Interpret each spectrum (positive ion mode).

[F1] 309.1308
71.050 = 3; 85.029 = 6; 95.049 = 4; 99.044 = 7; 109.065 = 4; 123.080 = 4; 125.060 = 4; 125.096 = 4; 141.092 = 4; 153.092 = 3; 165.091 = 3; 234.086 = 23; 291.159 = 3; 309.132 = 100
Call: Likely formula C14H22O6 ([M+Na]+, ion C14H22NaO6+). A better scan would help confirm this. It comes off at 2.6 min.
Fragment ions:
309.132 precursor
234.086 C11H15NaO4+•
165.091 C10H13O2+
153.092 C9H13O2+
141.092 C8H13O2+
125.096 C8H13O+
125.060 C7H9O2+
123.080 C8H11O+
109.065 C7H9O+
99.044 C5H7O2+
95.049 C6H7O+
85.029 C4H5O2+
71.050 C4H7O+
Possible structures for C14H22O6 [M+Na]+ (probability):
COc1cc(CCCO)cc(OC)c1OC(CO)CO (46%)
not listed (54%)

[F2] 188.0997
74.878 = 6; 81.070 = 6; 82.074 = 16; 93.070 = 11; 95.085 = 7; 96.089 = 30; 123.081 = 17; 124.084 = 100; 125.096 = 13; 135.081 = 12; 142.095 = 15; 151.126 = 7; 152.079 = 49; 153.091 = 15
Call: Tentative composition C9H15O4+. What was isolated is the M+1 isotope of that ion. It comes off at 2.1 min.

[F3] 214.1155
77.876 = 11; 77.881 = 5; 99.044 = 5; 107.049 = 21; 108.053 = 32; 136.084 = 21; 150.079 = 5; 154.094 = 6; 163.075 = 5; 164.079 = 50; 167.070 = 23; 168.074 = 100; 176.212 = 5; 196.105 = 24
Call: Ion formula C11H17O4+; adduct and structure open. What was isolated is the M+1 isotope of that ion. It comes off at 2.1 min.

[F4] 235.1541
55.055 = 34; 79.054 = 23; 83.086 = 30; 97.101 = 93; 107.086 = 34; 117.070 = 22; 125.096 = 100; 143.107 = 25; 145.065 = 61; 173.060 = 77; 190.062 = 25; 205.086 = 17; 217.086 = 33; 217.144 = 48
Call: A weak lead: MG 8:0;O, C11H22O5, [M+H]+. It comes off at 2.6 min.
Fragment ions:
217.144 C11H21O4+ loss of H2O
143.107 C8H15O2+ loss of C3H8O3
125.096 C8H13O+
117.070 C9H9+
107.086 C8H11+
97.101 C7H13+
83.086 C6H11+
79.054 C6H7+
55.055 C4H7+

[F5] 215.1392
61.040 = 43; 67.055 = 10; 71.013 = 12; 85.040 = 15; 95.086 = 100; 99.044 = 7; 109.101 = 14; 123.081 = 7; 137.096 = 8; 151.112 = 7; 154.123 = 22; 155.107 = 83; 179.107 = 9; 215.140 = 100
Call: [M+H]+ of C10H18N2O3; best candidate, uncertain: Dethiobiotin, CC1NC(=O)NC1CCCCCC(=O)O. It comes off at 2.4 min.
Fragment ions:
215.140 precursor
155.107 C9H15O2+ loss of CH4N2O
154.123 C9H16NO+ loss of CH3NO2
137.096 C9H13O+ loss of CH6N2O2
123.081 C8H11O+ loss of C2H8N2O2
109.101 C8H13+
99.044 C5H7O2+
95.086 C7H11+
85.040 C3H5N2O+
71.013 C3H3O2+
67.055 C5H7+
Possible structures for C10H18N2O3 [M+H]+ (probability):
Dethiobiotin, CC1NC(=O)NC1CCCCCC(=O)O (58%)
not listed (42%)

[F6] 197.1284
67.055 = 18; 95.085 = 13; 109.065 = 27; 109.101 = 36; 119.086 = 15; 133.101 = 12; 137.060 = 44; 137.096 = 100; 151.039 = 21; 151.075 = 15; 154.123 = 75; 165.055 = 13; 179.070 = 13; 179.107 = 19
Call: Tentative composition C10H17N2O2+. It comes off at 2.5 min.
Fragment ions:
154.123 C9H16NO+ loss of HNCO
151.075 C9H11O2+ loss of CH6N2
137.096 C9H13O+ loss of CH4N2O
137.060 C8H9O2+ loss of C2H8N2
119.086 C9H11+ loss of CH6N2O2
109.101 C8H13+ loss of C2H4N2O2
109.065 C7H9O+ loss of C3H8N2O
95.085 C7H11+
67.055 C5H7+

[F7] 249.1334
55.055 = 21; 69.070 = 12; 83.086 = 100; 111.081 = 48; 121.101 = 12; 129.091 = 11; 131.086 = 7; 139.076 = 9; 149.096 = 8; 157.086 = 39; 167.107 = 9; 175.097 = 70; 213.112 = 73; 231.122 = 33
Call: A weak lead: MG 8:1;O2, C11H20O6, [M+H]+. It comes off at 2.5 min.
Fragment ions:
231.122 C11H19O5+ loss of H2O
213.112 C11H17O4+ loss of 2 H2O
175.097 C8H15O4+ loss of C3H6O2
167.107 C10H15O2+ loss of CH6O4
157.086 C8H13O3+ loss of C3H8O3
149.096 C10H13O+
139.076 C8H11O2+
131.086 C10H11+
129.091 C7H13O2+
121.101 C9H13+
111.081 C7H11O+
83.086 C6H11+
69.070 C5H9+
55.055 C4H7+

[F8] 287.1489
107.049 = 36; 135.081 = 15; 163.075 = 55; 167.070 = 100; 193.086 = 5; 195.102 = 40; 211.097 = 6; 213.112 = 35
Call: [M+H]+ of C14H22O6; best candidate, uncertain: COc1cc(CCCO)cc(OC)c1OC(CO)CO. It comes off at 2.6 min.
Fragment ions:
213.112 C11H17O4+ loss of C3H6O2
211.097 C11H15O4+ loss of C3H8O2
195.102 C11H15O3+ loss of C3H8O3
193.086 C11H13O3+ loss of C3H10O3
167.070 C9H11O3+
135.081 C9H11O+
107.049 C7H7O+
Possible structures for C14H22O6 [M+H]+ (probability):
COc1cc(CCCO)cc(OC)c1OC(CO)CO (68%)
not listed (32%)

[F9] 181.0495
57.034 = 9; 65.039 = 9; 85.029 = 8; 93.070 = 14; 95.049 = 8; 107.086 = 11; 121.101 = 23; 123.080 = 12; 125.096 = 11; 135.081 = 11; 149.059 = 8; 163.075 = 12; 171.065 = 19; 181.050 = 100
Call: Ion formula C9H9O4+; adduct and structure open. May be an in-source fragment. It comes off at 2.5 min.

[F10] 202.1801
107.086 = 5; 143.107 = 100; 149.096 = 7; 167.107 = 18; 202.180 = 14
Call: Likely Hexanoylcholine, CCCCCC(=O)OCC[N+](C)(C)C (C11H24NO2, [M]+). It comes off at 2.6 min.
Fragment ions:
202.180 precursor
143.107 C8H15O2+ (piece *CCOC(=O)CCCCC)
107.086 C8H11+ loss of C3H13NO2
Possible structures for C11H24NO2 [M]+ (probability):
Hexanoylcholine, CCCCCC(=O)OCC[N+](C)(C)C (72%)
not listed (28%)

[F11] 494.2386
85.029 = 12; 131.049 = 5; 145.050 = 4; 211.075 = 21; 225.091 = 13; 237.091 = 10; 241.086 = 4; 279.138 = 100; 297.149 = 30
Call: Likely formula C25H32O9 ([M+NH4]+, ion C25H36NO9+). Some main peaks are unassigned, so the spectrum may be mixed. It comes off at 2.7 min.

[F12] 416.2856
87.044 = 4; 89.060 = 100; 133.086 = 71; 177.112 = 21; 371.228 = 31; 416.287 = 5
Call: Likely formula C18H38O9 ([M+NH4]+, ion C18H42NO9+). Likely class: Organooxygen compounds. It comes off at 2.3 min.
Fragment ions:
416.287 precursor
371.228 C16H35O9+ loss of C2H7N
177.112 C8H17O4+
133.086 C6H13O3+
89.060 C4H9O2+
87.044 C4H7O2+
Possible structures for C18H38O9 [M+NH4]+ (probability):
3,6,9,12,15,18,21,24-octaoxahexacosan-1-ol, CCOCCOCCOCCOCCOCCOCCOCCOCCO (41%)
not listed (59%)

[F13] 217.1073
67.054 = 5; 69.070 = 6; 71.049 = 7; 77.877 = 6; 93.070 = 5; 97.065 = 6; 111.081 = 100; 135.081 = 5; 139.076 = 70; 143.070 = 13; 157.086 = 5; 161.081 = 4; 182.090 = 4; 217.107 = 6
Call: Tentative composition C10H17O5+. It comes off at 2.1 min.
Fragment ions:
217.107 precursor
161.081 C7H13O4+ loss of C3H4O
157.086 C8H13O3+ loss of C2H4O2
143.070 C7H11O3+ loss of C3H6O2
139.076 C8H11O2+ loss of C2H6O3
135.081 C9H11O+ loss of CH6O4
111.081 C7H11O+
97.065 C6H9O+
93.070 C7H9+
71.049 C4H7O+
69.070 C5H9+
67.054 C5H7+

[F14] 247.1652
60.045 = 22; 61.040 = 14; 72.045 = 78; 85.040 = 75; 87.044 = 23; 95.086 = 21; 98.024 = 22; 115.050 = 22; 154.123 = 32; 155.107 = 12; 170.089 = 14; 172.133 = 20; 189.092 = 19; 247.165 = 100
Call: Losses from the precursor: C2H5NO2 to 172.133. Small ions: 172.133 C9H18NO2+, 155.107 C9H15O2+, 154.123 C9H16NO+, 115.050 C4H7N2O2+, 95.086 C7H11+, 87.044 C4H7O2+, 85.040 C3H5N2O+, 72.045 C3H6NO+, 60.045 C2H6NO+. Formula candidates: C11H23N2O4+ (score 0.45, explains 80%). It comes off at 2.5 min.

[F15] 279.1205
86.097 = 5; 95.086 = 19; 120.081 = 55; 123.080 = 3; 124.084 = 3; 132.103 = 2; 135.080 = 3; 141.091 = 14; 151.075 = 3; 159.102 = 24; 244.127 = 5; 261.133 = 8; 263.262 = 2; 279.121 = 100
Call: Small ions: 159.102 C8H15O3+, 151.075 C9H11O2+, 141.091 C8H13O2+, 135.080 C9H11O+, 123.080 C8H11O+, 120.081 C8H10N+, 95.086 C7H11+, 86.097 C5H12N+. It comes off at 2.3 min.

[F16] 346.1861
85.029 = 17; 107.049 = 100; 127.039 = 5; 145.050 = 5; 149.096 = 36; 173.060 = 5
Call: Likely Rhododendrin, CC(CCc1ccc(O)cc1)OC1OC(CO)C(O)C(O)C1O or a close isomer (C16H24O7, [M+NH4]+). It comes off at 2.4 min.
Fragment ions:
173.060 C11H9O2+
149.096 C10H13O+
145.050 C6H9O4+
127.039 C6H7O3+
107.049 C7H7O+
85.029 C4H5O2+
Possible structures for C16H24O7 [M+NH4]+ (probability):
Rhododendrin, CC(CCc1ccc(O)cc1)OC1OC(CO)C(O)C(O)C1O (70%)
CC(O)CCc1ccc(OC2OC(CO)C(O)C(O)C2O)cc1 (6%)
not listed (24%)

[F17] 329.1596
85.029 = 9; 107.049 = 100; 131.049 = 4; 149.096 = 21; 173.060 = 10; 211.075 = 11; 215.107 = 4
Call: Tentatively Rhododendrin, CC(CCc1ccc(O)cc1)OC1OC(CO)C(O)C(O)C1O or a related isomer (C16H24O7, [M+H]+). It comes off at 2.4 min.
Fragment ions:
215.107 C14H15O2+
211.075 C14H11O2+
173.060 C11H9O2+
149.096 C10H13O+
131.049 C9H7O+
107.049 C7H7O+
85.029 C4H5O2+
Possible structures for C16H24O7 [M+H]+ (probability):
Rhododendrin, CC(CCc1ccc(O)cc1)OC1OC(CO)C(O)C(O)C1O (38%)
CC(O)CCc1ccc(OC2OC(CO)C(O)C(O)C2O)cc1 (6%)
not listed (56%)

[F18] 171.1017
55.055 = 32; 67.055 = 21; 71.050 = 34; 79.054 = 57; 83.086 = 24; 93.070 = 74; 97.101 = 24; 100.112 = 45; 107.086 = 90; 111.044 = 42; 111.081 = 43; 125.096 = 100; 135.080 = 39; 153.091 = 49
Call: Likely formula C9H14O3 ([M+H]+, ion C9H15O3+). It comes off at 2.2 min.
Fragment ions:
153.091 C9H13O2+ loss of H2O
135.080 C9H11O+ loss of 2 H2O
125.096 C8H13O+ loss of CH2O2
111.081 C7H11O+ loss of C2H4O2
111.044 C6H7O2+ loss of C3H8O
107.086 C8H11+ loss of CH2O2 + H2O
97.101 C7H13+ loss of C2H2O3
93.070 C7H9+ loss of C2H6O3
83.086 C6H11+ loss of C3H4O3
79.054 C6H7+ loss of C3H8O3
71.050 C4H7O+
67.055 C5H7+
55.055 C4H7+

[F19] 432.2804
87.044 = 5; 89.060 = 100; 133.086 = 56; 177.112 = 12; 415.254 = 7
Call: Likely Nonaethylene glycol, OCCOCCOCCOCCOCCOCCOCCOCCOCCO (C18H38O10, [M+NH4]+). It comes off at 2.4 min.
Fragment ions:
415.254 C18H39O10+ loss of NH3
177.112 C8H17O4+ (piece *CCOCCOCCOCCO)
133.086 C6H13O3+ (piece *CCOCCOCCO)
89.060 C4H9O2+ (piece *CCOCCO)
87.044 C4H7O2+
Possible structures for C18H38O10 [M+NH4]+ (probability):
Nonaethylene glycol, OCCOCCOCCOCCOCCOCCOCCOCCOCCO (88%)
not listed (12%)

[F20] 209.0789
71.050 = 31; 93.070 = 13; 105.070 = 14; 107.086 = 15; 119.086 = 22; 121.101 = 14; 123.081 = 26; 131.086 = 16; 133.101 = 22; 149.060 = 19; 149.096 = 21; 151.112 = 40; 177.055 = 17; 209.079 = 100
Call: Likely formula C9H14O4 ([M+Na]+, ion C9H14NaO4+). Another ion of the same compound would help confirm this. It comes off at 2.3 min.
Fragment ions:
209.079 precursor
149.060 C9H9O2+ loss of H5NaO2
123.081 C8H11O+ loss of CH3NaO3
107.086 C8H11+
105.070 C8H9+
93.070 C7H9+
71.050 C4H7O+

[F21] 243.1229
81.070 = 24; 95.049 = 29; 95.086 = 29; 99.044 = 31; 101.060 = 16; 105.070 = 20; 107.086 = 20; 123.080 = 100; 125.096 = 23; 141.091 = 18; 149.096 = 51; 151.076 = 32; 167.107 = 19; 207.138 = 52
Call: Likely formula C12H18O5 ([M+H]+, ion C12H19O5+). It comes off at 2.3 min.
Fragment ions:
167.107 C10H15O2+ loss of C2H4O3
151.076 C9H11O2+ loss of C3H8O3
149.096 C10H13O+ loss of C2H6O4
141.091 C8H13O2+
125.096 C8H13O+
123.080 C8H11O+
107.086 C8H11+
105.070 C8H9+
101.060 C5H9O2+
99.044 C5H7O2+
95.086 C7H11+
95.049 C6H7O+
81.070 C6H9+

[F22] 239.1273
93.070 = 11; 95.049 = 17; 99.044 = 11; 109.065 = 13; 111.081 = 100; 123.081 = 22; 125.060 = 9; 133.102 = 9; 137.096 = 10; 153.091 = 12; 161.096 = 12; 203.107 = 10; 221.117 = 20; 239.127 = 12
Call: Tentative composition C13H19O4+. A better scan would help confirm this. It comes off at 2.5 min.
Fragment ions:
239.127 precursor
221.117 C13H17O3+ loss of H2O
203.107 C13H15O2+ loss of 2 H2O
161.096 C11H13O+ loss of C2H6O3
153.091 C9H13O2+ loss of C4H6O2
137.096 C9H13O+
133.102 C10H13+
125.060 C7H9O2+
123.081 C8H11O+
111.081 C7H11O+
109.065 C7H9O+
99.044 C5H7O2+
95.049 C6H7O+
93.070 C7H9+

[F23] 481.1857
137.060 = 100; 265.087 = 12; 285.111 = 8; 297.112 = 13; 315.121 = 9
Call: Tentative composition C27H29O8+. It comes off at 2.5 min.
Fragment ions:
297.112 C18H17O4+
265.087 C17H13O3+
137.060 C8H9O2+

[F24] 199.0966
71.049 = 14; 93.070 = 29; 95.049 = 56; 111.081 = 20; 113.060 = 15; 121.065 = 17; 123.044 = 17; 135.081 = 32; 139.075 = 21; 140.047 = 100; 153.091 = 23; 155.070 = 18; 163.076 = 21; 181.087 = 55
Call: Likely formula C10H14O4 ([M+H]+, ion C10H15O4+). It comes off at 2.3 min.
Fragment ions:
163.076 C10H11O2+ loss of 2 H2O
155.070 C8H11O3+ loss of C2H4O
153.091 C9H13O2+ loss of CH2O2
140.047 C7H8O3+•
139.075 C8H11O2+ loss of C2H4O2
135.081 C9H11O+ loss of CH2O2 + H2O
123.044 C7H7O2+ loss of C3H8O2
121.065 C8H9O+ loss of C2H6O3
113.060 C6H9O2+ loss of C4H6O2
111.081 C7H11O+ loss of C3H4O3
95.049 C6H7O+
93.070 C7H9+
71.049 C4H7O+

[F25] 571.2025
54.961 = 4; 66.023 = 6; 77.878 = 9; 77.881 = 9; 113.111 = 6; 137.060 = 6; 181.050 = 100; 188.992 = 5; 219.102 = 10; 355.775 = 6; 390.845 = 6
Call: Tentative composition C26H35O14+. It comes off at 2.6 min.
Fragment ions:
219.102 C13H15O3+
181.050 C9H9O4+
137.060 C8H9O2+

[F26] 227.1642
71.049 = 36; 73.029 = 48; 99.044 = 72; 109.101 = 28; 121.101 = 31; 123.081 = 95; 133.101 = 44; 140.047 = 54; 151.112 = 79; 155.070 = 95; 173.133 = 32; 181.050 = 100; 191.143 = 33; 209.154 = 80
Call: Likely formula C13H22O3 ([M+H]+, ion C13H23O3+). It comes off at 2.7 min.
Fragment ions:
209.154 C13H21O2+ loss of H2O
191.143 C13H19O+ loss of 2 H2O
173.133 C13H17+ loss of 3 H2O
155.070 C8H11O3+ loss of C5H12
151.112 C10H15O+ loss of C3H8O2
133.101 C10H13+ loss of C3H10O3
123.081 C8H11O+
121.101 C9H13+
109.101 C8H13+
99.044 C5H7O2+
73.029 C3H5O2+
71.049 C4H7O+

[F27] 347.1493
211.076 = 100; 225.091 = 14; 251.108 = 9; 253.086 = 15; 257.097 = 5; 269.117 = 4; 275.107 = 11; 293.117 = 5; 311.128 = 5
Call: Tentatively Oc1ccc2cc1-c1cc(ccc1O)CC(O)C(O)CC(O)C(O)C2 or a related isomer (C19H22O6, [M+H]+). It comes off at 2.2 min.
Fragment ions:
311.128 C19H19O4+ loss of 2 H2O
293.117 C19H17O3+ loss of 3 H2O
275.107 C19H15O2+ loss of H8O4
269.117 C17H17O3+ loss of C2H6O3
257.097 C19H13O+ loss of H10O5
253.086 C16H13O3+ loss of C3H10O3
251.108 C17H15O2+ loss of C2H8O4
225.091 C15H13O2+
211.076 C14H11O2+
Possible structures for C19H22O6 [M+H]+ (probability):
Oc1ccc2cc1-c1cc(ccc1O)CC(O)C(O)CC(O)C(O)C2 (35%)
Oc1ccc2cc1-c1cc(ccc1O)CC(O)C(O)C(O)CC(O)C2 (11%)
not listed (54%)

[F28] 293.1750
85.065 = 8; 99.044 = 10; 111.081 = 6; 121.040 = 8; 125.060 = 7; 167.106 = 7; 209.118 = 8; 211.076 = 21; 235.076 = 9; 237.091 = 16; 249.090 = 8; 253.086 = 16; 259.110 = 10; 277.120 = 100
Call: Tentative composition C17H25O4+. This spectrum alone may not be enough to confirm it. Some main peaks are unassigned, so the spectrum may be mixed. It comes off at 2.6 min.

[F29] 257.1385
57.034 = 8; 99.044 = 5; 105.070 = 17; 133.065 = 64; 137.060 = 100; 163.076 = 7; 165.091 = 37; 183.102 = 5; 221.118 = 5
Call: [M+H]+ of C13H20O5; best candidate, uncertain: 2-[4-(3-Hydroxypropyl)-2-methoxyphenoxy]-1,3-propanediol, COc1cc(CCCO)ccc1OC(CO)CO. It comes off at 2.2 min.
Fragment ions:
221.118 C13H17O3+ loss of 2 H2O
183.102 C10H15O3+ loss of C3H6O2
165.091 C10H13O2+ loss of C3H8O3
163.076 C10H11O2+ loss of C3H10O3
137.060 C8H9O2+
133.065 C9H9O+
105.070 C8H9+
99.044 C5H7O2+
57.034 C3H5O+
Possible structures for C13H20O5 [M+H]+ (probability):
2-[4-(3-Hydroxypropyl)-2-methoxyphenoxy]-1,3-propanediol, COc1cc(CCCO)ccc1OC(CO)CO (64%)
not listed (36%)

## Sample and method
Sample origin: Homo sapiens
Mass spectrometer: Q Exactive
Study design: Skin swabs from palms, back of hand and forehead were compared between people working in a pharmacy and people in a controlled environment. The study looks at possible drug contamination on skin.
Material: skin swab
Dataset: Pharm vs Control Skin study
Repository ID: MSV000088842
